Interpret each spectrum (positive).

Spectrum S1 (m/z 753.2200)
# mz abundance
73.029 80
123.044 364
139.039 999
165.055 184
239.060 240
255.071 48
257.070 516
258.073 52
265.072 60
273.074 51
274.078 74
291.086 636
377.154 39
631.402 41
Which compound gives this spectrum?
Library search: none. Ranked ion formulas (unconfirmed): C29H41N2O21+ 0.08. Fragments with one fitting formula: 73.029 C3H5O2+. Eluted at 1.4 min.

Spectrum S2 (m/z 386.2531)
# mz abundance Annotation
59.050 306 C3H7O+
69.070 91 C5H9+
81.070 137 C6H9+
93.070 196 C7H9+
95.086 167 C7H11+
99.044 115 C5H7O2+
107.086 89 C8H11+
109.101 97 C8H13+
125.060 85 C7H9O2+
133.065 125 C9H9O+
149.060 88 C9H9O2+
165.091 281 C10H13O2+
183.102 999 C10H15O3+
184.105 95
What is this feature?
Best ion formula, uncertain: C20H36NO6+. Confidence 0.62. Eluted at 4.1 min.

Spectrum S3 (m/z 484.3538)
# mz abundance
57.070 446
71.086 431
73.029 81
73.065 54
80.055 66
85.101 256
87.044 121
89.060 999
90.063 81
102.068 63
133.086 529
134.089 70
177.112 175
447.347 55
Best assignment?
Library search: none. No formula scored well. Fragments with one fitting formula: 89.060 C4H9O2+, 87.044 C4H7O2+, 85.101 C6H13+, 73.029 C3H5O2+, 71.086 C5H11+, 57.070 C4H9+. Possible markers: 89.060 (polyethylene glycol unit). Eluted at 4.5 min.

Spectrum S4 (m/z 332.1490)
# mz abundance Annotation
105.034 104 C7H5O+
149.060 999 C9H9O2+
150.063 100
Which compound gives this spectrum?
Likely Diethylene glycol dibenzoate, O=C(OCCOCCOC(=O)c1ccccc1)c1ccccc1 or a close isomer (C18H18O5, [M+NH4]+). Likely class: Benzene and substituted derivatives. Confidence 0.89. Eluted at 9.0 min.
Ranked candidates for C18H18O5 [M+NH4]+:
- Diethylene glycol dibenzoate, O=C(OCCOCCOC(=O)c1ccccc1)c1ccccc1: 0.49
- other: 0.51

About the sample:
Sample origin: Homo sapiens
Mass spectrometer: Q Exactive
Method: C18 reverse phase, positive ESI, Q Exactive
Material: arm skin swab
Extract: ethanol-water (9:1)
Time: day 0
